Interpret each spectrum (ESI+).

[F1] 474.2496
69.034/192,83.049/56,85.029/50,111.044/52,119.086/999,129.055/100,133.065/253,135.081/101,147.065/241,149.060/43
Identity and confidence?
Ion formula probably C26H36NO7+. Another ion of the same compound would help confirm this. tR 632 s.
Fragment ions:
- 69.034 C4H5O+
- 83.049 C5H7O+
- 85.029 C4H5O2+
- 111.044 C6H7O2+
- 119.086 C9H11+
- 129.055 C6H9O3+
- 133.065 C9H9O+
- 135.081 C9H11O+
- 147.065 C6H11O4+
- 149.060 C9H9O2+

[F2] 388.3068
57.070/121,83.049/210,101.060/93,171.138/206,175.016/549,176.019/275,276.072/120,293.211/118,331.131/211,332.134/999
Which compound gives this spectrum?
Ion formula probably C21H42NO5+. A better scan would help confirm this. Much of the strong signal is not assigned to this ion. tR 664 s.

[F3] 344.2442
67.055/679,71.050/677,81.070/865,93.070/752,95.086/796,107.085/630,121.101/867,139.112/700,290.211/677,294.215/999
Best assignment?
Ion formula probably C18H34NO5+. This spectrum alone may not be enough to confirm it. tR 621 s.
Fragment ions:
- 67.055 C5H7+
- 71.050 C4H7O+
- 81.070 C6H9+
- 93.070 C7H9+
- 95.086 C7H11+
- 107.085 C8H11+
- 121.101 C9H13+
- 139.112 C9H15O+
- 290.211 C18H28NO2+ loss of 3 H2O

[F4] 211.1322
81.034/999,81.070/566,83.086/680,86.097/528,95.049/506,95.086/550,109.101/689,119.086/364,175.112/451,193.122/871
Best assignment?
Neutral losses: H2O to 193.122, 2 H2O to 175.112. Small ions: 119.086 C9H11+, 109.101 C8H13+, 95.086 C7H11+, 95.049 C6H7O+, 86.097 C5H12N+, 83.086 C6H11+, 81.070 C6H9+, 81.034 C5H5O+. Possible markers: 86.097 (leucine or isoleucine immonium). tR 663 s.

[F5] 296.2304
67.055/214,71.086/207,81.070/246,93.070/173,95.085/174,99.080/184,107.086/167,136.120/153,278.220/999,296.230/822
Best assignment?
Ion formula C18H31O3+; adduct and structure open. What was isolated is the M+1 isotope of that ion. tR 643 s.

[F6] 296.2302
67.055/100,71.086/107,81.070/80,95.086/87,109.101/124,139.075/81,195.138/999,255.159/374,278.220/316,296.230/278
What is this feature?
Ion formula C18H31O3+; adduct and structure open. What was isolated is the M+1 isotope of that ion. tR 611 s.

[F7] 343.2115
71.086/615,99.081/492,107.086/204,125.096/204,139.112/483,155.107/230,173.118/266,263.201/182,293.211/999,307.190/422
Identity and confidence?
Ion formula C18H31O6+; adduct and structure open. tR 623 s.
Fragment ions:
- 71.086 C5H11+
- 99.081 C6H11O+
- 107.086 C8H11+
- 125.096 C8H13O+
- 139.112 C9H15O+
- 155.107 C9H15O2+
- 173.118 C9H17O3+
- 263.201 C17H27O2+ loss of CH4O4
- 307.190 C18H27O4+ loss of 2 H2O

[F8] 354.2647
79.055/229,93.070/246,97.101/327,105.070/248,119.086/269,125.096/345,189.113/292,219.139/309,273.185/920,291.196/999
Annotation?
Likely formula C20H32O4 ([M+NH4]+, ion C20H36NO4+). tR 655 s.
Fragment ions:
- 79.055 C6H7+
- 93.070 C7H9+
- 97.101 C7H13+
- 105.070 C8H9+
- 119.086 C9H11+
- 125.096 C8H13O+
- 189.113 C9H17O4+
- 273.185 C18H25O2+ loss of C2H11NO2
- 291.196 C18H27O3+ loss of C2H9NO

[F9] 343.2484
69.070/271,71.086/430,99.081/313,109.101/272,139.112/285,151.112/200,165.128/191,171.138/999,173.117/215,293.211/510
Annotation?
Tentatively the lipid FA 18:2;O3 methyl ester (C19H34O5, [M+H]+). tR 658 s.
Fragment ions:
- 69.070 C5H9+
- 71.086 C5H11+
- 99.081 C6H11O+
- 109.101 C8H13+
- 139.112 C9H15O+
- 151.112 C10H15O+
- 165.128 C11H17O+
- 171.138 C10H19O2+
- 173.117 C9H17O3+
- 293.211 C18H29O3+ loss of CH6O2

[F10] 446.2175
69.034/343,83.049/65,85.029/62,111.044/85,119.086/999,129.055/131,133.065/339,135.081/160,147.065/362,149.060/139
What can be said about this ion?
Ion formula probably C24H32NO7+. Another ion of the same compound would help confirm this. tR 635 s.
Fragment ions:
- 69.034 C4H5O+
- 83.049 C5H7O+
- 85.029 C4H5O2+
- 111.044 C6H7O2+
- 119.086 C9H11+
- 129.055 C6H9O3+
- 133.065 C9H9O+
- 135.081 C9H11O+
- 147.065 C6H11O4+
- 149.060 C9H9O2+

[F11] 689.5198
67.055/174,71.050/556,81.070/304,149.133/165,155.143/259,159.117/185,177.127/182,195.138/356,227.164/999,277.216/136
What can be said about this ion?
Ion formula probably C38H73O10+. tR 622 s.
Fragment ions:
- 67.055 C5H7+
- 71.050 C4H7O+
- 81.070 C6H9+
- 149.133 C11H17+
- 155.143 C10H19O+
- 159.117 C12H15+
- 177.127 C12H17O+
- 195.138 C12H19O2+
- 227.164 C13H23O3+
- 277.216 C18H29O2+

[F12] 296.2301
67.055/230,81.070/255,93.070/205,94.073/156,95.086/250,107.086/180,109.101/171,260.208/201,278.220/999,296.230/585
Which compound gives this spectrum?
Ion formula C18H31O3+; adduct and structure open. What was isolated is the M+1 isotope of that ion. tR 600 s.

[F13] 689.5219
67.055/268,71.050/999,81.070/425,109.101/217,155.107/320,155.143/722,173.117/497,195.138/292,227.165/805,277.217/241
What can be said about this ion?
Ion formula probably C38H73O10+. tR 629 s.
Fragment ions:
- 67.055 C5H7+
- 71.050 C4H7O+
- 81.070 C6H9+
- 109.101 C8H13+
- 155.107 C9H15O2+
- 155.143 C10H19O+
- 173.117 C9H17O3+
- 195.138 C12H19O2+
- 227.165 C13H23O3+
- 277.217 C18H29O2+

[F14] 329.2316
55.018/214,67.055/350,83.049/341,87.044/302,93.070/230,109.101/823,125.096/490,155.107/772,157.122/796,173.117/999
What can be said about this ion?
Likely formula C18H32O5 ([M+H]+, ion C18H33O5+). tR 633 s.
Fragment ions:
- 55.018 C3H3O+
- 67.055 C5H7+
- 83.049 C5H7O+
- 87.044 C4H7O2+
- 93.070 C7H9+
- 109.101 C8H13+
- 125.096 C8H13O+
- 155.107 C9H15O2+
- 157.122 C9H17O2+
- 173.117 C9H17O3+

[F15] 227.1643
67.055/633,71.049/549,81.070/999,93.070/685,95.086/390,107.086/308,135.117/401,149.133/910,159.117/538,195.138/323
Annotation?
Neutral losses: CH4O to 195.138. Small ions: 149.133 C11H17+, 135.117 C10H15+, 107.086 C8H11+, 95.086 C7H11+, 93.070 C7H9+, 81.070 C6H9+, 71.049 C4H7O+, 67.055 C5H7+. tR 636 s.

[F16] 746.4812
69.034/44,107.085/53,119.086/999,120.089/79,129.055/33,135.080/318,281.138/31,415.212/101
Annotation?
Small ions: 135.080 C9H11O+, 119.086 C9H11+, 107.085 C8H11+. tR 674 s.

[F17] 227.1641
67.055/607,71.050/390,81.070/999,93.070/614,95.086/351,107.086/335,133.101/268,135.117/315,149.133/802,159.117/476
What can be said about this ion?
Small ions: 149.133 C11H17+, 135.117 C10H15+, 107.086 C8H11+, 95.086 C7H11+, 93.070 C7H9+, 81.070 C6H9+, 71.050 C4H7O+, 67.055 C5H7+. tR 641 s.

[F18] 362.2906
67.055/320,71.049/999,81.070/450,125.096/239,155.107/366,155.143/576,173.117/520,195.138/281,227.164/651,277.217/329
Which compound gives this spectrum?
Tentatively the lipid FA 19:1;O3 (C19H36O5, [M+NH4]+). tR 623 s.
Fragment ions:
- 67.055 C5H7+
- 71.049 C4H7O+
- 81.070 C6H9+
- 125.096 C8H13O+
- 155.107 C9H15O2+
- 155.143 C10H19O+
- 173.117 C9H17O3+
- 195.138 C12H19O2+
- 277.217 C18H29O2+ loss of CH11NO3

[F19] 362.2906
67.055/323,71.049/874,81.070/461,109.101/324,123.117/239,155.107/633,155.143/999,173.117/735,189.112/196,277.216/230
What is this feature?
Tentatively the lipid FA 19:1;O3 (C19H36O5, [M+NH4]+). tR 617 s.
Fragment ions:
- 67.055 C5H7+
- 71.049 C4H7O+
- 81.070 C6H9+
- 109.101 C8H13+
- 123.117 C9H15+
- 155.107 C9H15O2+
- 155.143 C10H19O+
- 173.117 C9H17O3+
- 189.112 C9H17O4+
- 277.216 C18H29O2+ loss of CH11NO3

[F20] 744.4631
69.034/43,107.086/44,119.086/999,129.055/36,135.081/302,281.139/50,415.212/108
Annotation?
Small ions: 135.081 C9H11O+, 119.086 C9H11+. tR 671 s.

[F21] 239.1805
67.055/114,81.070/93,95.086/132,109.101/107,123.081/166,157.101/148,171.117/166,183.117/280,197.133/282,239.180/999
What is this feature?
Ion formula probably C18H23+. tR 660 s.
Fragment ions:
- 67.055 C5H7+
- 81.070 C6H9+
- 95.086 C7H11+
- 109.101 C8H13+
- 157.101 C12H13+ loss of C6H10
- 171.117 C13H15+ loss of C5H8
- 183.117 C14H15+ loss of C4H8
- 197.133 C15H17+ loss of C3H6
- 239.180 precursor

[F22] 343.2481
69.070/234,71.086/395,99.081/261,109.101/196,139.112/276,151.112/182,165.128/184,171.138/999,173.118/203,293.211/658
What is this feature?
Tentatively the lipid FA 18:2;O3 methyl ester (C19H34O5, [M+H]+). tR 663 s.
Fragment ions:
- 69.070 C5H9+
- 71.086 C5H11+
- 99.081 C6H11O+
- 109.101 C8H13+
- 139.112 C9H15O+
- 151.112 C10H15O+
- 165.128 C11H17O+
- 171.138 C10H19O2+
- 173.118 C9H17O3+
- 293.211 C18H29O3+ loss of CH6O2

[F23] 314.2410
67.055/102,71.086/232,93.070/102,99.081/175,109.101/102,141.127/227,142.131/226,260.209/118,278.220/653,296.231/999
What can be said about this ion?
Ion formula C18H33O4+; adduct and structure open. What was isolated is the M+1 isotope of that ion. tR 619 s.

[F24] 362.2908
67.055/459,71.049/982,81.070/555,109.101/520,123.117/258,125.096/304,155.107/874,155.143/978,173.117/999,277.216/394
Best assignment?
Tentatively the lipid FA 19:1;O3 (C19H36O5, [M+NH4]+). tR 634 s.
Fragment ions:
- 67.055 C5H7+
- 71.049 C4H7O+
- 81.070 C6H9+
- 109.101 C8H13+
- 123.117 C9H15+
- 125.096 C8H13O+
- 155.107 C9H15O2+
- 155.143 C10H19O+
- 173.117 C9H17O3+
- 277.216 C18H29O2+ loss of CH11NO3

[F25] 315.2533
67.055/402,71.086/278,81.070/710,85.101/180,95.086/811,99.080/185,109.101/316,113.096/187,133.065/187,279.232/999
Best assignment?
Likely formula C18H34O4 ([M+H]+, ion C18H35O4+). Class: Fatty Acyls. tR 666 s.
Fragment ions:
- 67.055 C5H7+
- 71.086 C5H11+
- 81.070 C6H9+
- 85.101 C6H13+
- 95.086 C7H11+
- 99.080 C6H11O+
- 109.101 C8H13+
- 113.096 C7H13O+
- 133.065 C9H9O+
- 279.232 C18H31O2+ loss of 2 H2O

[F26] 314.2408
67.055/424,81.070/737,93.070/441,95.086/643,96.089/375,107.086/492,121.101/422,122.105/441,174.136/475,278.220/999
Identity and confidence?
Ion formula C18H33O4+; adduct and structure open. What was isolated is the M+1 isotope of that ion. tR 651 s.

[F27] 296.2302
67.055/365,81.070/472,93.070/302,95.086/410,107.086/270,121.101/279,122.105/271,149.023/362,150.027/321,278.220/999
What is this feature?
Ion formula C18H31O3+; adduct and structure open. What was isolated is the M+1 isotope of that ion. tR 653 s.

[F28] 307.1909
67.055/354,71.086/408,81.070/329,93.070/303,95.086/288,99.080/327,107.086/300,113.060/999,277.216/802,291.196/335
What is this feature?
Tentatively the lipid FA 18:5;O2 (C18H26O4, [M+H]+). tR 638 s.
Fragment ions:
- 67.055 C5H7+
- 71.086 C5H11+
- 81.070 C6H9+
- 93.070 C7H9+
- 95.086 C7H11+
- 99.080 C6H11O+
- 107.086 C8H11+
- 113.060 C6H9O2+

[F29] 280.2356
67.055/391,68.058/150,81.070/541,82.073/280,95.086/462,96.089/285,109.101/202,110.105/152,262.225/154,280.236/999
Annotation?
Ion formula C18H31O2+; adduct and structure open. Class: Fatty Acyls. What was isolated is the M+1 isotope of that ion. tR 675 s.

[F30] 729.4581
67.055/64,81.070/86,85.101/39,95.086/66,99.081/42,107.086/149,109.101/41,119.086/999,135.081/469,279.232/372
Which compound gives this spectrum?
Tentative formulas, best first: C42H65O10+ (97% of fragment height). Top candidate: [M+H]+ of C42H64O10. Assuming C42H65O10+: assigned ions: 279.232 C18H31O2+, 135.081 C9H11O+, 119.086 C9H11+, 109.101 C8H13+, 107.086 C8H11+, 99.081 C6H11O+, 95.086 C7H11+, 81.070 C6H9+, 67.055 C5H7+. tR 674 s.

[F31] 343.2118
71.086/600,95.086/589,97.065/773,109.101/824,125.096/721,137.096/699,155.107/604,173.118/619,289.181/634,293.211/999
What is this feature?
Neutral losses: 3 H2O to 289.181. Small ions: 173.118 C9H17O3+, 155.107 C9H15O2+, 137.096 C9H13O+, 125.096 C8H13O+, 109.101 C8H13+, 97.065 C6H9O+, 95.086 C7H11+, 71.086 C5H11+. tR 654 s.

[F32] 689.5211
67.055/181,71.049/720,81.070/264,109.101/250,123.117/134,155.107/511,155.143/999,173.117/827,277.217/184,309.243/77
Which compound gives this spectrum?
Ion formula probably C38H73O10+. tR 616 s.
Fragment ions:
- 67.055 C5H7+
- 71.049 C4H7O+
- 81.070 C6H9+
- 109.101 C8H13+
- 123.117 C9H15+
- 155.107 C9H15O2+
- 155.143 C10H19O+
- 173.117 C9H17O3+
- 277.217 C18H29O2+
- 309.243 C19H33O3+

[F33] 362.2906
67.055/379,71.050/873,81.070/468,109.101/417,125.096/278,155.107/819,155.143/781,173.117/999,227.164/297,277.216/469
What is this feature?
Tentatively the lipid FA 19:1;O3 (C19H36O5, [M+NH4]+). tR 628 s.
Fragment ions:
- 67.055 C5H7+
- 71.050 C4H7O+
- 81.070 C6H9+
- 109.101 C8H13+
- 125.096 C8H13O+
- 155.107 C9H15O2+
- 155.143 C10H19O+
- 173.117 C9H17O3+
- 277.216 C18H29O2+ loss of CH11NO3

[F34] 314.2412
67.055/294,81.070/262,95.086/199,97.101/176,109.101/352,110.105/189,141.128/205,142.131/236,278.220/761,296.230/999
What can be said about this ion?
Ion formula C18H33O4+; adduct and structure open. What was isolated is the M+1 isotope of that ion. tR 600 s.

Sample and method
Organism: Bacteroides thetaiotaomicron
Mass spectrometer: Q Exactive
Preparation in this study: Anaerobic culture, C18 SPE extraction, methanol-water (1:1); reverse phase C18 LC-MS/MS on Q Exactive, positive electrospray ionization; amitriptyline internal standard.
Treatment: Tomato extract
Strain: VPI-5482
Medium: PSB
Method: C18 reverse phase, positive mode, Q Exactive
Time: 0 h
Extract: C18 SPE, methanol-water (1:1)
Data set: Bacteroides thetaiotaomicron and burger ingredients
